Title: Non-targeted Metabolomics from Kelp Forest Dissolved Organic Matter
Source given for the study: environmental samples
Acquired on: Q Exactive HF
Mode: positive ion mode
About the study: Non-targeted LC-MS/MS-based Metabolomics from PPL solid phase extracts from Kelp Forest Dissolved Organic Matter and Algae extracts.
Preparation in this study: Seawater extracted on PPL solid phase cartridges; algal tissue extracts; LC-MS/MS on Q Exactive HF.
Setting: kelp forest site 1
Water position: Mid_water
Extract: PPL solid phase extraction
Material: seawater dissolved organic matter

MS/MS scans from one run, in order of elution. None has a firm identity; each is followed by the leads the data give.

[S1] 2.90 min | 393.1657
strong (>30%): 74.097 [C4H12N+] 361.140 [C18H21N2O6+ loss of CH4O] 375.155 [C19H23N2O6+ loss of H2O] 393.163 [C19H25N2O7+ (precursor)]
medium (5-30%): 70.065 [C4H8N+] 83.050 [C5H7O+] 96.082 [C6H10N+] 109.065 [C7H9O+] 124.076 [C7H10NO+] 173.097 [C12H13O+] 183.117 [C14H15+] 199.077 315.091 329.107 333.147 343.129 [C18H19N2O5+ loss of CH6O2] 347.118 361.096
Annotation: Ion formula probably C19H25N2O7+. Confidence 0.64.

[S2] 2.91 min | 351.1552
strong (>30%): 319.129 [C16H19N2O5+ loss of CH4O] 351.155 [C17H23N2O6+ (precursor)]
medium (5-30%): 74.097 [C4H12N+] 185.096 [C13H13O+] 201.091 [C13H13O2+] 217.087 [C13H13O3+] 246.114 [C14H16NO3+] 259.103 273.122 [C12H19NO6+•] 274.108 [C15H16NO4+ loss of C2H7NO2] 277.118 [C14H17N2O4+ loss of C3H6O2] 287.099 291.133 301.119 [C16H17N2O4+ loss of CH6O2] 305.146 319.167 333.104 333.146 [C17H21N2O5+ loss of H2O]
Annotation: C17H23N2O6+; most likely C17H22N2O6 as [M+H]+. No structure assigned. A better scan would help confirm this. Confidence 0.75.

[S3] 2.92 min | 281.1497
strong (>30%): 281.150 [C14H21N2O4+ (precursor)]
medium (5-30%): 105.070 [C8H9+] 109.065 [C7H9O+] 119.086 [C9H11+] 124.076 [C7H10NO+] 133.102 [C10H13+] 147.080 [C10H11O+] 161.060 [C10H9O2+] 161.097 [C11H13O+] 175.075 189.092 [C12H13O2+ loss of C2H8N2O2] 203.070 [C12H11O3+ loss of C2H10N2O] 208.133 [C12H18NO2+ loss of C2H3NO2] 219.758 236.128 [C13H18NO3+ loss of CH3NO] 249.124 [C13H17N2O3+ loss of CH4O] 253.154 [C13H21N2O3+ loss of CO] 263.139 [C14H19N2O3+ loss of H2O]
Annotation: Ion formula probably C14H21N2O4+. A better scan would help confirm this. Confidence 0.77.

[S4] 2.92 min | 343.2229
strong (>30%): 196.170 [C12H22NO+] 311.196 [C16H27N2O4+ loss of CH4O]
medium (5-30%): 58.066 [C3H8N+] 85.089 88.040 [C3H6NO2+] 343.223 [C17H31N2O5+ (precursor)]
weak (<5%): 84.081 93.070 [C7H9+] 98.097 107.086 [C8H11+] 133.101 224.164
Annotation: Ion formula probably C17H31N2O5+. This ion alone may not settle the call. Confidence 0.82.

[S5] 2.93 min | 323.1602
strong (>30%): 116.071 [C5H10NO2+] 120.081 [C8H10N+] 144.066 [C6H10NO3+] 176.092 [C7H14NO4+] 291.133 [C15H19N2O4+ loss of CH4O] 323.160 [C16H23N2O5+ (precursor)]
medium (5-30%): 84.045 [C4H6NO+] 189.091 [C12H13O2+] 194.118 [C11H16NO2+] 217.086 [C13H13O3+] 228.066 [C13H10NO3+ loss of C3H13NO2] 263.101 263.138 273.123 [C15H17N2O3+ loss of CH6O2] 291.096 292.082 305.110 305.149
Annotation: Ion formula probably C16H23N2O5+. A better scan would help confirm this. Confidence 0.82.

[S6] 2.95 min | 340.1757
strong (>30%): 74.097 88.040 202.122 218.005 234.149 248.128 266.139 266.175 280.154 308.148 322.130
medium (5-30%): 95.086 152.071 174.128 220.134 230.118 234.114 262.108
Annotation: Precursor loses C2H4O2 to 280.154, C2H2O3 to 266.175. Tentative formulas, best first: C17H26NO6+, score 0.73. If C17H26NO6+: fragments: 280.154 C15H22NO4+, 266.175 C15H24NO3+, 266.139 C14H20NO4+, 262.108 C14H16NO4+, 248.128 C14H18NO3+, 234.149 C14H20NO2+, 234.114 C13H16NO3+, 230.118 C14H16NO2+, 220.134 C13H18NO2+, 202.122 C13H16NO+, 174.128 C12H16N+, 152.071 C8H10NO2+, 95.086 C7H11+.

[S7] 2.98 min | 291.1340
strong (>30%): 291.133 [C15H19N2O4+ (precursor)]
medium (5-30%): 131.086 [C10H11+] 157.101 [C12H13+] 173.096 [C12H13O+] 175.075 [C11H11O2+] 185.096 [C13H13O+] 231.111 241.098 [C14H13N2O2+ loss of CH6O2] 245.120 246.112 259.107 [C14H15N2O3+ loss of CH4O] 259.143 273.122
weak (<5%): 145.065 [C10H9O+] 147.079 203.105 228.102 [C14H14NO2+ loss of CH5NO2] 274.106
Annotation: C15H19N2O4+; most likely C15H18N2O4 as [M+H]+. No structure assigned. Confidence 0.80.

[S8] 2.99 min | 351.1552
strong (>30%): 319.129 [C16H19N2O5+ loss of CH4O] 351.155 [C17H23N2O6+ (precursor)]
medium (5-30%): 74.097 [C4H12N+] 138.092 [C8H12NO+] 173.096 [C12H13O+] 185.096 [C13H13O+] 201.091 [C13H13O2+] 220.153 227.108 [C15H15O2+] 245.089 [C10H15NO6+•] 259.103 273.120 277.118 [C14H17N2O4+ loss of C3H6O2] 287.100 291.134 [C15H19N2O4+ loss of C2H4O2] 301.118 [C16H17N2O4+ loss of CH6O2] 319.166 333.143
Annotation: Ion formula probably C17H23N2O6+. A better scan would help confirm this. Confidence 0.83.

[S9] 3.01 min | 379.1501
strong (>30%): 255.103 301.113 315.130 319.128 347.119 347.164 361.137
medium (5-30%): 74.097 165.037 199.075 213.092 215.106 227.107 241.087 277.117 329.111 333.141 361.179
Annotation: Fragments with one fitting formula: 74.097 C4H12N+.

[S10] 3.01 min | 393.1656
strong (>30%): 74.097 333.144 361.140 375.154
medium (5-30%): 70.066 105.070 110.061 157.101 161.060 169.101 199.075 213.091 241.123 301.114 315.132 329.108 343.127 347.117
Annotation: Precursor loses CH4O to 361.140, C2H4O2 to 333.144. Fragments with one fitting formula: 169.101 C13H13+, 157.101 C12H13+, 110.061 C6H8NO+, 105.070 C8H9+, 70.066 C4H8N+.

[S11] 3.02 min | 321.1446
strong (>30%): 289.117 321.143 [C16H21N2O5+ (precursor)]
medium (5-30%): 122.060 [C7H8NO+] 124.076 [C7H10NO+] 133.101 [C10H13+] 154.086 [C8H12NO2+] 159.081 [C11H11O+] 161.096 [C11H13O+] 173.096 [C12H13O+] 187.075 [C12H11O2+] 200.091 201.088 215.107 [C14H15O2+] 244.097 [C14H14NO3+ loss of C2H7NO2] 261.122 275.133 289.155 303.131
Annotation: C16H21N2O5+; most likely C16H20N2O5 as [M+H]+. No structure assigned. Confidence 0.80.
Ranked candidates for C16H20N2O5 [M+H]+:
COCCNC(=O)c1onc(-c2ccc(OC)cc2)c1C(C)O: 11%
COCCNC(=O)c1c(-c2ccc(OC)cc2)noc1C(C)O: 5%
CC1CCC2C(OC(=O)C23CCN=N3)C2(C)OC(=O)C=CC12O: 4%
other: 80%

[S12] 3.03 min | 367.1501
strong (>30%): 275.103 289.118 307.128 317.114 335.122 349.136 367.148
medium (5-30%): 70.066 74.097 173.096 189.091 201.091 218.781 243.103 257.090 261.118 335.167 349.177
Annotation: Precursor loses C2H4O2 to 307.128. Fragments with one fitting formula: 74.097 C4H12N+.

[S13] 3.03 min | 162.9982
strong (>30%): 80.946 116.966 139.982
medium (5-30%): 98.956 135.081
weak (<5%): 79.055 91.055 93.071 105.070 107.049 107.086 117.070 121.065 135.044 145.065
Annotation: Likely inorganic or metal-containing ion. A better scan would help confirm this. Confidence 0.78.

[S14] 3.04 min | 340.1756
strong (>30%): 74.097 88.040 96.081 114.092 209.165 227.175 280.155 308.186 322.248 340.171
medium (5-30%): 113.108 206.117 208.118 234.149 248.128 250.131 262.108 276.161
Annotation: Precursor loses C2H4O2 to 280.155, CH2O2 + H2O to 276.161. Fragments with one fitting formula: 114.092 C6H12NO+, 113.108 C6H13N2+, 96.081 C6H10N+, 88.040 C3H6NO2+, 74.097 C4H12N+.

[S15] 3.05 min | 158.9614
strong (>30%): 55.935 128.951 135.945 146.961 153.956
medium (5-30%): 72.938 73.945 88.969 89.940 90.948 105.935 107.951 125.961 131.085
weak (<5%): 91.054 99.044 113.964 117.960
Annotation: Likely inorganic or metal-containing ion. Confidence 0.80.

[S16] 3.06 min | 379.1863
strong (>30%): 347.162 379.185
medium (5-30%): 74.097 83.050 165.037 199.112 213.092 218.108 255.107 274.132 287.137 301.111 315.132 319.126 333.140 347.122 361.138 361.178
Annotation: Unknown.

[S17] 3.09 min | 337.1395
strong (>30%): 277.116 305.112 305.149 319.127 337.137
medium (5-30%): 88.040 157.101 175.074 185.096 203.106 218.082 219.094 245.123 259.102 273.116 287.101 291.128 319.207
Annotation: Ion formula probably C16H21N2O6+.

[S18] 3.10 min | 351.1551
strong (>30%): 319.129 [C16H19N2O5+ loss of CH4O] 333.143 351.154 [C17H23N2O6+ (precursor)]
medium (5-30%): 145.102 [C11H13+] 157.102 [C12H13+] 173.097 [C12H13O+] 187.076 [C12H11O2+] 189.092 [C12H13O2+] 199.113 [C14H15O+] 201.092 [C13H13O2+] 227.108 [C15H15O2+] 245.122 273.120 [C12H19NO6+•] 287.136 [C13H21NO6+•] 291.133 301.119 [C16H17N2O4+ loss of CH6O2] 305.145 319.167
Annotation: Ion formula probably C17H23N2O6+. A better scan would help confirm this. Confidence 0.86.

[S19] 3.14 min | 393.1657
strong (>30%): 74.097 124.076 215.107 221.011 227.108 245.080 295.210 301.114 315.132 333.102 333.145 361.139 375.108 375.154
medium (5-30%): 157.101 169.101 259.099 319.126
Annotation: Precursor loses C2H4O2 to 333.145. Fragments with one fitting formula: 169.101 C13H13+, 124.076 C7H10NO+.

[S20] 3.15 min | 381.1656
strong (>30%): 74.097 [C4H12N+] 124.076 [C7H10NO+] 175.075 [C11H11O2+] 187.076 [C12H11O2+] 201.091 [C13H13O2+] 213.090 [C14H13O2+] 227.106 [C15H15O2+] 243.102 [C15H15O3+] 289.116 [C12H19NO7+•] 303.128 317.144 321.144 331.127 349.098 349.136 349.176 363.114 363.156 [C18H23N2O6+ loss of H2O]
Annotation: C18H25N2O7+; most likely C18H24N2O7 as [M+H]+. No structure assigned. A better scan would help confirm this. Confidence 0.86.

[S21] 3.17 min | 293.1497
strong (>30%): 72.081 [C4H10N+] 84.081 [C5H10N+] 172.097 [C8H14NO3+] 189.123 [C8H17N2O3+] 293.149 [C15H21N2O4+ (precursor)]
medium (5-30%): 60.081 [C3H10N+] 69.071 [C5H9+] 124.076 [C7H10NO+] 145.101 [C11H13+] 146.097 [C10H12N+] 157.097 [C7H13N2O2+] 201.123 [C9H17N2O3+ loss of C6H4O] 206.118 [C12H16NO2+ loss of C3H5NO2] 233.090 233.165 257.186 261.124 [C14H17N2O3+ loss of CH4O] 275.138
Annotation: Ion formula probably C15H21N2O4+. Confidence 0.82.

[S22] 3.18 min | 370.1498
strong (>30%): 74.097 [C4H12N+]
medium (5-30%): 70.066 [C4H8N+] 83.050 [C5H7O+] 98.061 [C5H8NO+] 110.061 [C6H8NO+] 194.080 205.086 [C12H13O3+] 218.082 [C12H12NO3+] 219.102 [C13H15O3+] 222.114 [C12H16NO3+] 232.098 [C13H14NO3+] 264.091 274.074 274.106 [C12H18O7+•] 278.101 292.083 [C14H14NO6+ loss of C3H10O2] 292.119 [C15H18NO5+ loss of C2H6O3] 335.111
Annotation: Ion formula probably C17H24NO8+. Confidence 0.66.

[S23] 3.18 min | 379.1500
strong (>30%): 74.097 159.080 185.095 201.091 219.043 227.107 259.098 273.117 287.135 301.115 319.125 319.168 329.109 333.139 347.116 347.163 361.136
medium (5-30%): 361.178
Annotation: Fragments with one fitting formula: 159.080 C11H11O+.

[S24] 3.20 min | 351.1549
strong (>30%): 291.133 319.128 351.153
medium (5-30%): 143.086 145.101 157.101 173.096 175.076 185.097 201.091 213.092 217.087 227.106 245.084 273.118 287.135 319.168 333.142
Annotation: Precursor loses CH4O to 319.128. Fragments with one fitting formula: 157.101 C12H13+, 145.101 C11H13+, 143.086 C11H11+.

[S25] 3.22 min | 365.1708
strong (>30%): 347.159 365.170 [C18H25N2O6+ (precursor)]
medium (5-30%): 74.097 [C4H12N+] 147.080 [C10H11O+] 164.070 [C9H10NO2+] 173.096 [C12H13O+] 179.118 [C10H15N2O+] 199.075 [C13H11O2+] 259.098 273.117 287.098 291.132 301.111 305.114 [C15H17N2O5+ loss of C3H8O] 305.149 [C16H21N2O4+ loss of C2H4O2] 315.133 [C17H19N2O4+ loss of CH6O2] 333.105 333.145 [C17H21N2O5+ loss of CH4O]
Annotation: Ion formula probably C18H25N2O6+. Confidence 0.86.
